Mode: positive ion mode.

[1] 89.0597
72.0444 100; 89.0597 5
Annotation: Tentative composition C4H9O2+. Much of the strong signal is not assigned to this ion. RT 5.3 min.

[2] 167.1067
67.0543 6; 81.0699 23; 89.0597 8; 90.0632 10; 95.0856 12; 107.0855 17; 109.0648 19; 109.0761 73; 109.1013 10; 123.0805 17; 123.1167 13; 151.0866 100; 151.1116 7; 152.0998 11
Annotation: Composition C10H15O2+; not identified further. Much of the strong signal is not assigned to this ion. RT 5.2 min.

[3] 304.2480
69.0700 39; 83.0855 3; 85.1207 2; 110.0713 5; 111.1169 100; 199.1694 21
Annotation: [M+NH4]+ of C16H30O4; probably 2,2,4-Trimethyl-1,3-pentadienol diisobutyrate, CC(C)C(=O)OCC(C)(C)C(OC(=O)C(C)C)C(C)C or a near isomer. Class: Carboxylic acids and derivatives. RT 5.3 min.
Structure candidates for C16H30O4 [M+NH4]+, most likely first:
- 2,2,4-Trimethyl-1,3-pentadienol diisobutyrate, CC(C)C(=O)OCC(C)(C)C(OC(=O)C(C)C)C(C)C 0.44
- other 0.56
Peak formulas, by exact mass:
- 199.1694: C12H23O2+ loss of C4H11NO2
- 111.1169: C8H15+ loss of C8H19NO4
- 69.0700: C5H9+

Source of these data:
Instrument: Q Exactive HF
Preparation in this study: Reverse phase Acquity HSS T3 column (2.1 x 150 mm, 1.8 um); A water with 0.1% formic acid, B methanol; Q Exactive HF, data dependent MS/MS, positive mode.
This injection: method: reverse phase, positive mode, data dependent acquisition, Q Exactive HF; run type: pooled QC
Title: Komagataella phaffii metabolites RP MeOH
